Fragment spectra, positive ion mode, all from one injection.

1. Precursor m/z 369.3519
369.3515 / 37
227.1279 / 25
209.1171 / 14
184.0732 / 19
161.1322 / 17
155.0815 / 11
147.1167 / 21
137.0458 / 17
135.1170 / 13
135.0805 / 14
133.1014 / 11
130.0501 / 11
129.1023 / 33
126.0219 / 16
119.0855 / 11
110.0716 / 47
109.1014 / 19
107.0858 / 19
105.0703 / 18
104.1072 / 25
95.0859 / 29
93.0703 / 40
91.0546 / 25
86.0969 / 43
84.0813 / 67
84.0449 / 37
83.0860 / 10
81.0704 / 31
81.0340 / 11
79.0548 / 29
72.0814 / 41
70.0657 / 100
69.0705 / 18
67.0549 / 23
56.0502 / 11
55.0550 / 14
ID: Low-mass fragments fit 161.1322 C12H17+, 147.1167 C11H15+, 135.1170 C10H15+, 133.1014 C10H13+, 130.0501 C5H8NO3+, 129.1023 C6H13N2O+, 119.0855 C9H11+, 110.0716 C5H8N3+, 109.1014 C8H13+, 107.0858 C8H11+, 105.0703 C8H9+, 104.1072 C5H14NO+, 95.0859 C7H11+, 93.0703 C7H9+, 91.0546 C7H7+, 86.0969 C5H12N+, 84.0813 C5H10N+, 84.0449 C4H6NO+, 83.0860 C6H11+, 81.0704 C6H9+, 81.0340 C5H5O+, 79.0548 C6H7+, 72.0814 C4H10N+, 70.0657 C4H8N+, 69.0705 C5H9+, 67.0549 C5H7+, 56.0502 C3H6N+, 55.0550 C4H7+. Possible markers: 110.0716 (histidine immonium), 104.1072 (choline), 91.0546 (benzyl or tropylium). Eluted at 123 s.

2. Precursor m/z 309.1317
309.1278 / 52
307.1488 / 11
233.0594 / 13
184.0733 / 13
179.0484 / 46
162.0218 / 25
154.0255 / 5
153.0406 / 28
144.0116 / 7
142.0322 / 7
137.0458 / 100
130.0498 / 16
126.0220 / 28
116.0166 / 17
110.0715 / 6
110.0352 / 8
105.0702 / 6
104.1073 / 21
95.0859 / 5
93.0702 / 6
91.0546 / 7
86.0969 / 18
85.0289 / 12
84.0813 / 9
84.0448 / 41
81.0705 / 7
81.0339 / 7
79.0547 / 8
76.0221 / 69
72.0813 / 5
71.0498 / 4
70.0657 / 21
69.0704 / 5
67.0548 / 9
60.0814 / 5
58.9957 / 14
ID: Low-mass fragments fit 130.0498 C5H8NO3+, 110.0715 C5H8N3+, 110.0352 C4H4N3O+, 105.0702 C8H9+, 104.1073 C5H14NO+, 95.0859 C7H11+, 93.0702 C7H9+, 91.0546 C7H7+, 86.0969 C5H12N+, 85.0289 C4H5O2+, 84.0813 C5H10N+, 84.0448 C4H6NO+, 81.0705 C6H9+, 81.0339 C5H5O+, 79.0547 C6H7+, 70.0657 C4H8N+, 69.0704 C5H9+, 67.0548 C5H7+, 60.0814 C3H10N+. Possible markers: 104.1073 (choline), 84.0448 (glutamate or glutamine fragment), 70.0657 (proline immonium). Eluted at 132 s.

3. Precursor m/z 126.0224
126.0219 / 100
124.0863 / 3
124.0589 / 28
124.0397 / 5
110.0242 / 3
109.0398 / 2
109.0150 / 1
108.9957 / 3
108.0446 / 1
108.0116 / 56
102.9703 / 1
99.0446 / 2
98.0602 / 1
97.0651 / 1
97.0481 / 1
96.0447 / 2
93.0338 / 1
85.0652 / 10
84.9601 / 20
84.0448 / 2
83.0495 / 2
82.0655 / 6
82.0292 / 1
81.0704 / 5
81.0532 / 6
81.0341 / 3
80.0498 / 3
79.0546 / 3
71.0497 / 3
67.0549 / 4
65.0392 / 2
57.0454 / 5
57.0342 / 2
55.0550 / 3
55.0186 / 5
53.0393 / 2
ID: Best structure, with high confidence: Taurine, NCCS(=O)(=O)O (C2H7NO3S, [M+H]+). Eluted at 129 s.

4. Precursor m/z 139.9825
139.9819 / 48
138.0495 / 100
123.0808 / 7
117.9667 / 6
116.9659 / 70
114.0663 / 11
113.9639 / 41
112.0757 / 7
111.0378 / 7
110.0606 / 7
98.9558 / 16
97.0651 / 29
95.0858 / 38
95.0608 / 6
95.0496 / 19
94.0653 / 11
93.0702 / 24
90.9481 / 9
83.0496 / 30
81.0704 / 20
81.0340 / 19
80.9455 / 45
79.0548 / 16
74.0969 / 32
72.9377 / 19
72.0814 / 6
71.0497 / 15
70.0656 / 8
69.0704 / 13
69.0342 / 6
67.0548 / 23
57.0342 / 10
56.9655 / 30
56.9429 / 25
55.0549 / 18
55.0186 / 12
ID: Unassigned. Eluted at 129 s.

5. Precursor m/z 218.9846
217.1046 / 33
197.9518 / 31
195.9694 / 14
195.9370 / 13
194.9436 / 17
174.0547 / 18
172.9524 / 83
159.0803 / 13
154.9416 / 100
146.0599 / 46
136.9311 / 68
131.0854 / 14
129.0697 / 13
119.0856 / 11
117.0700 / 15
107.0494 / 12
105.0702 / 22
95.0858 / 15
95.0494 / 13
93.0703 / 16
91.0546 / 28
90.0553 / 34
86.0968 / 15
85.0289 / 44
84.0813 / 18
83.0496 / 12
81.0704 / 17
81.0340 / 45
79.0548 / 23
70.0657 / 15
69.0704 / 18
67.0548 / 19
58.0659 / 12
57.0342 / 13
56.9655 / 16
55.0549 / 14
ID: Reads as inorganic or metal-containing ion. Confidence 0.80. Eluted at 125 s.

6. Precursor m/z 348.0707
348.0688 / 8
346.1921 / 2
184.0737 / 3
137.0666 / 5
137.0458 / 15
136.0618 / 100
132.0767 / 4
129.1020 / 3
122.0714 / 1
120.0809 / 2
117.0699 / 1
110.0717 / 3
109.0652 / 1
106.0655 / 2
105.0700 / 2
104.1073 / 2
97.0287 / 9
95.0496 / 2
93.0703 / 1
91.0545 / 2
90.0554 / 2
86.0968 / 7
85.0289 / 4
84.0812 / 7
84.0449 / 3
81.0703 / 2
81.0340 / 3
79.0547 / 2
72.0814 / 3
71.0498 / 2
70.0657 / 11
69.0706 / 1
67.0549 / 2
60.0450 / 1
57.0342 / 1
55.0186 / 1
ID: Likely adenosine 5'-monophosphate, Nc1ncnc2c1ncn2C1OC(COP(=O)(O)O)C(O)C1O (C10H14N5O7P, [M+H]+). Class: Purine nucleotides. Confidence 0.75. Eluted at 127 s.
Ranked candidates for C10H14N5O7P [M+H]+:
- adenosine 5'-monophosphate, Nc1ncnc2c1ncn2C1OC(COP(=O)(O)O)C(O)C1O: 0.75
- 2'-Adenylic acid, Nc1ncnc2c1ncn2C1OC(CO)C(O)C1OP(=O)(O)O: 0.03
- not listed: 0.22
Peak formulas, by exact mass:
- 348.0688: C10H15N5O7P+ precursor
- 97.0287: C5H5O2+
- 86.0968: C5H12N+
- 84.0812: C5H10N+
- 70.0657: C4H8N+

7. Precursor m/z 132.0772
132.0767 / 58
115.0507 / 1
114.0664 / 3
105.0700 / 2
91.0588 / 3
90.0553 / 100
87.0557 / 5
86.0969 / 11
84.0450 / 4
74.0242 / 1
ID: Likely Creatine, CN(CC(=O)O)C(=N)N (C4H9N3O2, [M+H]+). Class: Carboxylic acids and derivatives. Confidence 0.89. Eluted at 133 s.
Ranked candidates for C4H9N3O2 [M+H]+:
- Creatine, CN(CC(=O)O)C(=N)N: 0.89
- not listed: 0.11
Peak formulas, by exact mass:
- 132.0767: C4H10N3O2+ precursor
- 90.0553: C3H8NO2+ loss of CH2N2
- 87.0557: C3H7N2O+ loss of CH3NO

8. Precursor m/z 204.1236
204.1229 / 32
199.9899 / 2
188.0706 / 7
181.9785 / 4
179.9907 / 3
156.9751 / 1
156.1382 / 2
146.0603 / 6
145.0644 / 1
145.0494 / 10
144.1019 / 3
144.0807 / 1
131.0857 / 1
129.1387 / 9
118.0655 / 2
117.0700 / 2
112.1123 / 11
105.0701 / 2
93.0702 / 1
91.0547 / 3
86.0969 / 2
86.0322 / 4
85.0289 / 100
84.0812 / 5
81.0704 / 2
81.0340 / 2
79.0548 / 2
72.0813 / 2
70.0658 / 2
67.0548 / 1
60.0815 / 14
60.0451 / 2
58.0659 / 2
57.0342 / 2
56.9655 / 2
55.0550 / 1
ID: Best ion formula, uncertain: C9H18NO4+. Confidence 0.87. Eluted at 125 s.
Peak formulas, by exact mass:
- 204.1229: C9H18NO4+ precursor
- 145.0494: C6H9O4+ loss of C3H9N
- 112.1123: C7H14N+ loss of C2H4O4
- 85.0289: C4H5O2+
- 84.0812: C5H10N+
- 60.0815: C3H10N+

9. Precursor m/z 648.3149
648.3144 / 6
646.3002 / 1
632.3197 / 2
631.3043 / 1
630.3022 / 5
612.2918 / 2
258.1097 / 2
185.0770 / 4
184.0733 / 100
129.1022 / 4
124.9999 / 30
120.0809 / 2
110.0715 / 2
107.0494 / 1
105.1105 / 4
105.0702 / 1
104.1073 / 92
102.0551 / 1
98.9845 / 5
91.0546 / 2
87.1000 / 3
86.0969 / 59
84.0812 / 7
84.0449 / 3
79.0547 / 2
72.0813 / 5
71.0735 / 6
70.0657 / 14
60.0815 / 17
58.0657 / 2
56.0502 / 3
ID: Low-mass fragments fit 104.1073 C5H14NO+, 86.0969 C5H12N+, 84.0812 C5H10N+, 70.0657 C4H8N+, 60.0815 C3H10N+. Possible markers: 104.1073 (choline). Eluted at 136 s.

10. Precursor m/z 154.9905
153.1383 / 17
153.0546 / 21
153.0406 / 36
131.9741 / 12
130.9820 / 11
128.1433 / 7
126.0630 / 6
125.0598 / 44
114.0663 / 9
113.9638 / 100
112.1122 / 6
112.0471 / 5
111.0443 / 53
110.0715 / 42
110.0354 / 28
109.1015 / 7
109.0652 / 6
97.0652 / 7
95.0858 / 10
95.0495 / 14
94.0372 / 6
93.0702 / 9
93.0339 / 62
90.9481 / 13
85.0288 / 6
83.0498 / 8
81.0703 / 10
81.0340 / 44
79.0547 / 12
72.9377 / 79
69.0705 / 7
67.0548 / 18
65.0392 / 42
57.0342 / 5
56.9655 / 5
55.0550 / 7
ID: Probably not a sample metabolite as such: iron adduct ion, FeC4H7N2O+. A better scan would help confirm this. Confidence 0.91. Eluted at 128 s.

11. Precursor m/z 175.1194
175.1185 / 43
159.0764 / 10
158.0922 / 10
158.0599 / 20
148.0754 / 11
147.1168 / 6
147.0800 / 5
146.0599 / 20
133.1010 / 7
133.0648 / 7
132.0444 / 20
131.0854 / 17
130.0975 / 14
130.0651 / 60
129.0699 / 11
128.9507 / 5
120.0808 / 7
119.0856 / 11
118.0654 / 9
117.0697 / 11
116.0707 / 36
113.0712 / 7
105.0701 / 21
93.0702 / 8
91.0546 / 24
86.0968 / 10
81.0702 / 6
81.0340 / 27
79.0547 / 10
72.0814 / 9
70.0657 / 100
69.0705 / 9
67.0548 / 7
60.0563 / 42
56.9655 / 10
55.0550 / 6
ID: Ion C6H15N4O2+, likely [M+H]+ of C6H14N4O2; structure open. Eluted at 130 s.

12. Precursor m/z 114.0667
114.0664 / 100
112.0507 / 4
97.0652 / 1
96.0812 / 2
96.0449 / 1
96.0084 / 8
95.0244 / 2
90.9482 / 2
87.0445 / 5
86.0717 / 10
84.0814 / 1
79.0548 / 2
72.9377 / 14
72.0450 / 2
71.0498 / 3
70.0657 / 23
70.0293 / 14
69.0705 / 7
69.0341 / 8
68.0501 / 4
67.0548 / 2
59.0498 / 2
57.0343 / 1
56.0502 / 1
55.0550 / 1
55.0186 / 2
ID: Losses from the precursor: CO to 86.0717. Low-mass fragments fit 112.0507 C4H6N3O+, 97.0652 C6H9O+, 87.0445 C4H7O2+, 86.0717 C3H8N3+, 72.0450 C3H6NO+, 71.0498 C4H7O+, 70.0657 C4H8N+, 70.0293 C3H4NO+, 69.0705 C5H9+, 69.0341 C4H5O+, 68.0501 C4H6N+, 67.0548 C5H7+, 59.0498 C3H7O+, 55.0186 C3H3O+. Possible markers: 70.0657 (proline immonium). Eluted at 127 s.

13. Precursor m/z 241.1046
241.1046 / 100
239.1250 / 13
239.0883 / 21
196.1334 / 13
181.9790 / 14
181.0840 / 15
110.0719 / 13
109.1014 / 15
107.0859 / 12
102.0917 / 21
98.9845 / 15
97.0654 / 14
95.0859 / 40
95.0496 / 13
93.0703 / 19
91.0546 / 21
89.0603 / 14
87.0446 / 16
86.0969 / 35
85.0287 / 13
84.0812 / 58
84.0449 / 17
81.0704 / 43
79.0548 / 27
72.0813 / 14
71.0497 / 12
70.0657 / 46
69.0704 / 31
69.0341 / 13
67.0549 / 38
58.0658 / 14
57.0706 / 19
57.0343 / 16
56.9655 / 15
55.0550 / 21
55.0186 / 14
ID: Losses from the precursor: C2H4O2 to 181.0840. Low-mass fragments fit 109.1014 C8H13+, 102.0917 C5H12NO+, 97.0654 C6H9O+, 95.0859 C7H11+, 91.0546 C7H7+, 89.0603 C4H9O2+, 87.0446 C4H7O2+, 86.0969 C5H12N+, 85.0287 C4H5O2+, 84.0812 C5H10N+, 84.0449 C4H6NO+, 81.0704 C6H9+, 79.0548 C6H7+, 72.0813 C4H10N+, 71.0497 C4H7O+, 70.0657 C4H8N+, 69.0704 C5H9+, 69.0341 C4H5O+, 67.0549 C5H7+, 57.0706 C4H9+, 57.0343 C3H5O+, 55.0550 C4H7+, 55.0186 C3H3O+. Possible markers: 91.0546 (benzyl or tropylium), 89.0603 (polyethylene glycol unit), 86.0969 (leucine or isoleucine immonium). Eluted at 122 s.

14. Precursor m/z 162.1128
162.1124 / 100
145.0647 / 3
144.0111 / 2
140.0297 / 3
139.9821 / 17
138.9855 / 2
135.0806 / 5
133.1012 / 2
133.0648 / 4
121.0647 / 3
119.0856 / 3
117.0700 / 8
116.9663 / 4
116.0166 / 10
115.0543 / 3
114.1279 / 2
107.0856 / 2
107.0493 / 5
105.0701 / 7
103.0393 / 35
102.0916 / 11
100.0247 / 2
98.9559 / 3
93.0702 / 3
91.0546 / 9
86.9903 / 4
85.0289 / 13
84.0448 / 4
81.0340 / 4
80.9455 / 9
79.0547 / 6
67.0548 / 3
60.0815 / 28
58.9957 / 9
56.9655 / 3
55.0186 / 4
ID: Best ion formula, uncertain: C7H16NO3+. Confidence 0.84. Eluted at 134 s.
Peak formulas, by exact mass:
- 162.1124: C7H16NO3+ precursor
- 103.0393: C4H7O3+ loss of C3H9N
- 102.0916: C5H12NO+ loss of C2H4O2
- 91.0546: C7H7+ loss of H9NO3
- 85.0289: C4H5O2+ loss of C3H11NO
- 84.0448: C4H6NO+ loss of C3H10O2
- 81.0340: C5H5O+ loss of C2H11NO2
- 79.0547: C6H7+ loss of CH9NO3
- 67.0548: C5H7+ loss of C2H9NO3
- 60.0815: C3H10N+
- 55.0186: C3H3O+

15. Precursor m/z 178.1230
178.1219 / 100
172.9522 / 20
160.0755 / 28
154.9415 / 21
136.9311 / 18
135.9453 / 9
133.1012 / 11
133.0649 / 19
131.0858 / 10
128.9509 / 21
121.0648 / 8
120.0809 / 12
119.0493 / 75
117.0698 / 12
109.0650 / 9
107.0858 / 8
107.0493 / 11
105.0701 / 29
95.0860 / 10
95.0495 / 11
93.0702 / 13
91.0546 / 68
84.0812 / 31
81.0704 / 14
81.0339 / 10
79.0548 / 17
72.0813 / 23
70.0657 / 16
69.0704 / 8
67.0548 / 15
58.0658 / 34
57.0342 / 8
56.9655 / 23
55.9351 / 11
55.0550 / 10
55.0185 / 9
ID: Best ion formula, uncertain: C11H16NO+. A better scan would help confirm this. Confidence 0.61. Eluted at 124 s.
Peak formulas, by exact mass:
- 178.1219: C11H16NO+ precursor
- 133.1012: C10H13+ loss of CH3NO
- 133.0649: C9H9O+ loss of C2H7N
- 131.0858: C10H11+ loss of CH5NO
- 121.0648: C8H9O+ loss of C3H7N
- 120.0809: C8H10N+ loss of C3H6O
- 119.0493: C8H7O+ loss of C3H9N
- 117.0698: C9H9+ loss of C2H7NO
- 109.0650: C7H9O+ loss of C4H7N
- 107.0858: C8H11+ loss of C3H5NO
- 107.0493: C7H7O+ loss of C4H9N
- 105.0701: C8H9+ loss of C3H7NO
- 95.0860: C7H11+ loss of C4H5NO
- 95.0495: C6H7O+ loss of C5H9N
- 93.0702: C7H9+ loss of C4H7NO
- 91.0546: C7H7+ loss of C4H9NO
- 84.0812: C5H10N+ loss of C6H6O
- 81.0704: C6H9+ loss of C5H7NO
- 81.0339: C5H5O+ loss of C6H11N
- 79.0548: C6H7+ loss of C5H9NO
- 72.0813: C4H10N+
- 70.0657: C4H8N+
- 69.0704: C5H9+
- 67.0548: C5H7+
- 58.0658: C3H8N+
- 57.0342: C3H5O+
- 55.0550: C4H7+
- 55.0185: C3H3O+

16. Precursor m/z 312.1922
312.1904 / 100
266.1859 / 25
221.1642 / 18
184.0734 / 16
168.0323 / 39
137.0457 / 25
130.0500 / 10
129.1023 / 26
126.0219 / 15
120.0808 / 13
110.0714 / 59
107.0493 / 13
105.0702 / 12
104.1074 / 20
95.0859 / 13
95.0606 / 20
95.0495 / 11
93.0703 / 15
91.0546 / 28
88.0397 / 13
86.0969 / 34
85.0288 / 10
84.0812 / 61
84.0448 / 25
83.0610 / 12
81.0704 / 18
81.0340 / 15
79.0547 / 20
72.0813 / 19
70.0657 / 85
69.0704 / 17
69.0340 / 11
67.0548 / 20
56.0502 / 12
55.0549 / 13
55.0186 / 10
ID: Tentative formulas, best first: C15H26N3O4+ (score 0.31, explains 91%). Low-mass fragments fit 130.0500 C5H8NO3+, 120.0808 C8H10N+, 110.0714 C5H8N3+, 107.0493 C7H7O+, 105.0702 C8H9+, 104.1074 C5H14NO+, 95.0859 C7H11+, 95.0606 C5H7N2+, 95.0495 C6H7O+, 93.0703 C7H9+, 91.0546 C7H7+, 88.0397 C3H6NO2+, 86.0969 C5H12N+, 85.0288 C4H5O2+, 84.0812 C5H10N+, 84.0448 C4H6NO+, 83.0610 C4H7N2+, 81.0704 C6H9+, 81.0340 C5H5O+, 79.0547 C6H7+, 72.0813 C4H10N+, 70.0657 C4H8N+, 69.0704 C5H9+, 69.0340 C4H5O+, 67.0548 C5H7+, 56.0502 C3H6N+, 55.0549 C4H7+, 55.0186 C3H3O+. Possible markers: 120.0808 (phenylalanine immonium), 110.0714 (histidine immonium), 104.1074 (choline). Eluted at 126 s.

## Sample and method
Organism or sample type: Mus musculus
Instrument: Q Exactive
Study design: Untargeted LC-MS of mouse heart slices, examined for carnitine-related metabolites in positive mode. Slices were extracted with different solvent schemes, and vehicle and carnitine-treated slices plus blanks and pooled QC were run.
Material: heart slices
Treatment: carnitine
Latitude and longitude as deposited: 35.19 N, 97.44 W
Extract: methanol-water (1:1)
Method: C8 column, positive mode, Q Exactive
Project: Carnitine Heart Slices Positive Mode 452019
